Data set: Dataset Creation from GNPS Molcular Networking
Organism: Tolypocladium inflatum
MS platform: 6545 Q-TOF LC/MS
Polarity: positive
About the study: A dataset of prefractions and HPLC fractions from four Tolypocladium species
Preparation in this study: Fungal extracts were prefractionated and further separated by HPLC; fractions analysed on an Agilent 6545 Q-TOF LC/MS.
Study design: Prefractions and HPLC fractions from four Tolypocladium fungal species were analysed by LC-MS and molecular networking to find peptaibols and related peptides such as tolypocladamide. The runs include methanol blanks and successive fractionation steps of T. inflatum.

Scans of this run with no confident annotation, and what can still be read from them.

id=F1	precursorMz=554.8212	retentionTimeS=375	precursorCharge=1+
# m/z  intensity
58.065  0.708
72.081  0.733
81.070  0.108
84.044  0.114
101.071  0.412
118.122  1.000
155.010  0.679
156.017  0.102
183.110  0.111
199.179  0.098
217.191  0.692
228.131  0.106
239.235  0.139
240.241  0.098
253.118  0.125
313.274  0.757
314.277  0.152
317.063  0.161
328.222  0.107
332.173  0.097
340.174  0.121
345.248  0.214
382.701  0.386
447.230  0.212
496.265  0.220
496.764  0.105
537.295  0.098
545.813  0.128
Small ions: 118.122 C6H16NO+, 101.071 C4H9N2O+, 84.044 C4H6NO+, 81.070 C6H9+, 72.081 C4H10N+, 58.065 C3H8N+.

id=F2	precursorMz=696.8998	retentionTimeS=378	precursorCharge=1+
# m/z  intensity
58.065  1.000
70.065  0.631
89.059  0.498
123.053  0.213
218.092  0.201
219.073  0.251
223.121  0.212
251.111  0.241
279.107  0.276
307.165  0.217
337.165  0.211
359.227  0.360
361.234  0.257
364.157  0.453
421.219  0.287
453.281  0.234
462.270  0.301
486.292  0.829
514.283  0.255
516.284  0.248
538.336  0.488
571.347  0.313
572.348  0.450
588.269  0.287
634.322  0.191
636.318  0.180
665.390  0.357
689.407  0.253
Small ions: 89.059 C4H9O2+, 70.065 C4H8N+, 58.065 C3H8N+. Possible markers: 89.059 (polyethylene glycol unit), 70.065 (proline immonium).

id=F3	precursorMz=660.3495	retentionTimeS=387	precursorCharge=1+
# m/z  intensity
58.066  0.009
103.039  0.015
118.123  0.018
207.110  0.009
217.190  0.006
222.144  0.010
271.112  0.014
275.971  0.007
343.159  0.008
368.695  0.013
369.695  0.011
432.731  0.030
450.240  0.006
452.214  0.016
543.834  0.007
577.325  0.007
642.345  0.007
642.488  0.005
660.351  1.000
Small ions: 118.123 C6H16NO+, 103.039 C4H7O3+.

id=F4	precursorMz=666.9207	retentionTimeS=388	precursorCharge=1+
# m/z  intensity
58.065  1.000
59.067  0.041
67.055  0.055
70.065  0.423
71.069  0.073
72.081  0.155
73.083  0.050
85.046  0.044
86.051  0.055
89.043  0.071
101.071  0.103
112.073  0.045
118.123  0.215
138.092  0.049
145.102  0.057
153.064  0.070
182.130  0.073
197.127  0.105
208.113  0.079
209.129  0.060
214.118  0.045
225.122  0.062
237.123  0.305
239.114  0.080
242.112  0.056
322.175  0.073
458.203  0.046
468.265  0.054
Small ions: 145.102 C11H13+, 118.123 C6H16NO+, 101.071 C4H9N2O+, 72.081 C4H10N+, 70.065 C4H8N+, 67.055 C5H7+, 58.065 C3H8N+. Possible markers: 70.065 (proline immonium).

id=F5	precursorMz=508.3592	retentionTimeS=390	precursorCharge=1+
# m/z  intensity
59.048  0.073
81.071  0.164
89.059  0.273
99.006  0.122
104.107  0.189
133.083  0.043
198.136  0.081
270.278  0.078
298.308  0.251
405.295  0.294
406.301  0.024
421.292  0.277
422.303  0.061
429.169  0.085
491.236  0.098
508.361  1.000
Small ions: 104.107 C5H14NO+, 89.059 C4H9O2+, 81.071 C6H9+, 59.048 C3H7O+. Possible markers: 104.107 (choline), 89.059 (polyethylene glycol unit).

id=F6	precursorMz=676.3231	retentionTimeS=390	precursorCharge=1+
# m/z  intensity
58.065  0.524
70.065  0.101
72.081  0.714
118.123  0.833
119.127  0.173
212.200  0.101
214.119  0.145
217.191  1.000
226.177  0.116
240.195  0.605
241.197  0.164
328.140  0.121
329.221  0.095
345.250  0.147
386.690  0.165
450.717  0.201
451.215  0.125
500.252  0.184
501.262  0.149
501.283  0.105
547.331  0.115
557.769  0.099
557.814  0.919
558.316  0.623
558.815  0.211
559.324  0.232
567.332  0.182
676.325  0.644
Small ions: 118.123 C6H16NO+, 72.081 C4H10N+, 70.065 C4H8N+, 58.065 C3H8N+.

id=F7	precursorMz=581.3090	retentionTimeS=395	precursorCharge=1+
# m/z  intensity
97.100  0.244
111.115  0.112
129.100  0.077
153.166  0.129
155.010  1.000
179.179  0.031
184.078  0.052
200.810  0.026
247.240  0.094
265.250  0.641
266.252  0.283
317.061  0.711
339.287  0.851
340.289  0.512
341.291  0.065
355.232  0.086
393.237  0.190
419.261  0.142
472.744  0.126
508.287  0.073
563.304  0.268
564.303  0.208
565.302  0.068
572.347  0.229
Probably LPI 18:1, C27H51O12P, as [M+H-H2O]+.

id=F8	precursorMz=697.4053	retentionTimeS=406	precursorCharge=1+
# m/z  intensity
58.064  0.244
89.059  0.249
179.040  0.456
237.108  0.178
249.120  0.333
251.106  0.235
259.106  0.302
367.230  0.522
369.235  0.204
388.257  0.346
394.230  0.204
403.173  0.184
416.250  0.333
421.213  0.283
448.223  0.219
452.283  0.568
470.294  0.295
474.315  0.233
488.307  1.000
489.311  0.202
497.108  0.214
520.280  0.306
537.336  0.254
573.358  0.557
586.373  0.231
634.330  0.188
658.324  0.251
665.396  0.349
Small ions: 89.059 C4H9O2+, 58.064 C3H8N+. Possible markers: 89.059 (polyethylene glycol unit).

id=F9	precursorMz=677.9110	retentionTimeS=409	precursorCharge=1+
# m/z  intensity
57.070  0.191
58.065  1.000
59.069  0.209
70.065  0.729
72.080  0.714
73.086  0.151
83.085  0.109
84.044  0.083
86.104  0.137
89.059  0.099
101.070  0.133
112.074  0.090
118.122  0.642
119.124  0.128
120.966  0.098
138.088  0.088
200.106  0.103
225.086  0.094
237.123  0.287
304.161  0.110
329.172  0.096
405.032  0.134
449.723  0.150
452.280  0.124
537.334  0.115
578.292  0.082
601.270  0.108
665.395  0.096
Small ions: 118.122 C6H16NO+, 101.070 C4H9N2O+, 89.059 C4H9O2+, 84.044 C4H6NO+, 83.085 C6H11+, 72.080 C4H10N+, 70.065 C4H8N+, 58.065 C3H8N+, 57.070 C4H9+. Possible markers: 70.065 (proline immonium).

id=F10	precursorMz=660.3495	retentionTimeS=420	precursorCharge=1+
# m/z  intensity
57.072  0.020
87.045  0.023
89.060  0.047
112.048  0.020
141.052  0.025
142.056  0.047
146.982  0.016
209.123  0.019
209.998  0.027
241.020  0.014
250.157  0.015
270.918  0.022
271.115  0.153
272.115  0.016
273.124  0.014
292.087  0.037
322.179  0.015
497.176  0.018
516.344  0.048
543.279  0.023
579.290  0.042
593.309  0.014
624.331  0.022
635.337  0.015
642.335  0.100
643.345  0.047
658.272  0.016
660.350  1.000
Best ion formula, uncertain: C37H51NNaO8+.
Annotated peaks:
- 660.350 = C37H51NNaO8+ (precursor)
- 643.345 = C37H50NNaO7+•
- 642.335 = C37H49NNaO7+ (loss of H2O)
- 579.290 = C32H44NaO8+ (loss of C5H7N)
- 273.124 = C18H18NaO+
- 271.115 = C11H20NaO6+
- 141.052 = C5H10NaO3+

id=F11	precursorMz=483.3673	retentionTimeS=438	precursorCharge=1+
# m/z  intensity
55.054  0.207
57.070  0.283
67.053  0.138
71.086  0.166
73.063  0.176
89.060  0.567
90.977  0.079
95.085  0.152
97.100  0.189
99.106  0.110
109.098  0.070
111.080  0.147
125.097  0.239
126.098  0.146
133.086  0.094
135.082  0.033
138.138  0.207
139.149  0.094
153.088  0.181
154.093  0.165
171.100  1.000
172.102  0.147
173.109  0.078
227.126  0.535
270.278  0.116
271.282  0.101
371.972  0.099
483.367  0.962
Small ions: 133.086 C6H13O3+, 95.085 C7H11+, 89.060 C4H9O2+, 71.086 C5H11+, 57.070 C4H9+, 55.054 C4H7+. Possible markers: 89.060 (polyethylene glycol unit).

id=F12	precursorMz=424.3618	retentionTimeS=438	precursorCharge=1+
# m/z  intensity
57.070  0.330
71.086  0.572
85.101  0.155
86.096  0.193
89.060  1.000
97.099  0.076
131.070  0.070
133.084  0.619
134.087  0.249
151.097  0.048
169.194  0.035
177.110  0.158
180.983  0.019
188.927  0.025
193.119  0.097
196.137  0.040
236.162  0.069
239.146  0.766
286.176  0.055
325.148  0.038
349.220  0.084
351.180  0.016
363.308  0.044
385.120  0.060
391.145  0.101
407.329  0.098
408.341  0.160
Small ions: 131.070 C6H11O3+, 89.060 C4H9O2+, 86.096 C5H12N+, 85.101 C6H13+, 71.086 C5H11+, 57.070 C4H9+. Possible markers: 89.060 (polyethylene glycol unit), 86.096 (leucine or isoleucine immonium).

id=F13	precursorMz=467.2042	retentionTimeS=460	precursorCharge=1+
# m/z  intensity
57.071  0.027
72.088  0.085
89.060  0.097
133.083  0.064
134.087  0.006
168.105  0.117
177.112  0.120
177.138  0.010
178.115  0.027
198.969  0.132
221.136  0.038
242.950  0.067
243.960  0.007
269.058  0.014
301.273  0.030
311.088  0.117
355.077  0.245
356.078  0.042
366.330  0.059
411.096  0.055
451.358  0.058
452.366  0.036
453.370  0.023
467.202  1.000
Best ion formula, uncertain: C25H32NaO7+. This scan alone may not settle the call.

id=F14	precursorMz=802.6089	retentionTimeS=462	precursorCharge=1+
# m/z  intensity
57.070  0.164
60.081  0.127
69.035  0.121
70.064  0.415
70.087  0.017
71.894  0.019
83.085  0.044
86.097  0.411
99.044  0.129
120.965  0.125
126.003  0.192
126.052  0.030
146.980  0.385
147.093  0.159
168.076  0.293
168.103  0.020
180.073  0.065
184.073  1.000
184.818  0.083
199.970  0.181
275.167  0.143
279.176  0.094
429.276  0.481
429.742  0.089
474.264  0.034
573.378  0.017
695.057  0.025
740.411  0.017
Small ions: 168.076 C7H10N3O2+, 86.097 C5H12N+, 70.064 C4H8N+, 60.081 C3H10N+, 57.070 C4H9+. Possible markers: 70.064 (proline immonium).

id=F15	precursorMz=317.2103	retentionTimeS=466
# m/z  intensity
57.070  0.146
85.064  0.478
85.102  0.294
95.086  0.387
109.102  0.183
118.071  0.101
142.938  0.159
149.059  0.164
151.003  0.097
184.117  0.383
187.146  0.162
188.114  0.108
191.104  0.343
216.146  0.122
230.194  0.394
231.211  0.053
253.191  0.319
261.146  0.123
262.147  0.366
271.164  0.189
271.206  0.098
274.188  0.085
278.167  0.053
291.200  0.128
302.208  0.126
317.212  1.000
The ion is C20H29O3+. Much of the strong signal is not assigned to this ion.

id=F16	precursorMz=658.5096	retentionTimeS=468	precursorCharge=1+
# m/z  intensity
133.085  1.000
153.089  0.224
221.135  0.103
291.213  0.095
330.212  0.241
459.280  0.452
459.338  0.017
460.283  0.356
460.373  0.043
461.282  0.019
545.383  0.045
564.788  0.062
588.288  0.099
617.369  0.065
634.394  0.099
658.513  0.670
Best ion formula, uncertain: C33H72NO11+. This scan alone may not settle the call.

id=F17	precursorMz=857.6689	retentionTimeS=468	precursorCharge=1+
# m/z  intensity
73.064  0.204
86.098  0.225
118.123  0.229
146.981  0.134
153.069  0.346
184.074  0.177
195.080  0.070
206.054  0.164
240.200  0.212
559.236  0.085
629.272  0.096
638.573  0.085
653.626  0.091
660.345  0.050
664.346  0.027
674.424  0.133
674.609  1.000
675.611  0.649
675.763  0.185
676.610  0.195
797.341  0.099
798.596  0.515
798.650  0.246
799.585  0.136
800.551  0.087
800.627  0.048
The ion is C46H95N2NaO8P+. This scan alone may not settle the call.
Annotated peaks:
- 798.596 = C43H86NNaO8P+ (loss of C3H9N)
- 653.626 = C45H81O2+
- 206.054 = C5H14NNaO4P+
- 195.080 = C14H11O+
- 146.981 = C2H5NaO4P+
- 118.123 = C6H16NO+
- 73.064 = C4H9O+

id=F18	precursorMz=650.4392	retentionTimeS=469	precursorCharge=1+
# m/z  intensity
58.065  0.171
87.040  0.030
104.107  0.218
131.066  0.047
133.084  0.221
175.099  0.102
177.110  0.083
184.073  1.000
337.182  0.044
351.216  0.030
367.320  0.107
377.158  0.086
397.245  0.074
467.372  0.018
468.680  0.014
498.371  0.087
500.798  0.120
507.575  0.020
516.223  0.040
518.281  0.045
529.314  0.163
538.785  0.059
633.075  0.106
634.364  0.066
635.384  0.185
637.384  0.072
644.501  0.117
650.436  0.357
Probably PC 25:1;O, C33H64NO9P, as [M+H]+.
Annotated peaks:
- 650.436 = C33H65NO9P+ (precursor)
- 498.371 = C28H53NO4P+ (loss of C5H12O5)
- 367.320 = C23H43O3+
- 184.073 = C5H15NO4P+
- 175.099 = C11H13NO+•
- 104.107 = C5H14NO+
- 58.065 = C3H8N+

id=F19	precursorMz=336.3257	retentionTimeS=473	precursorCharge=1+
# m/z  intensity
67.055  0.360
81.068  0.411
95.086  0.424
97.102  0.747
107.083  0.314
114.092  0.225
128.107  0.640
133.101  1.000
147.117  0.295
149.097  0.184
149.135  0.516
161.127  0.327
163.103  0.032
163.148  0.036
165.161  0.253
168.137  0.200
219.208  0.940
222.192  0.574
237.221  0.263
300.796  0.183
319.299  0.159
Best ion formula, uncertain: C22H42NO+.
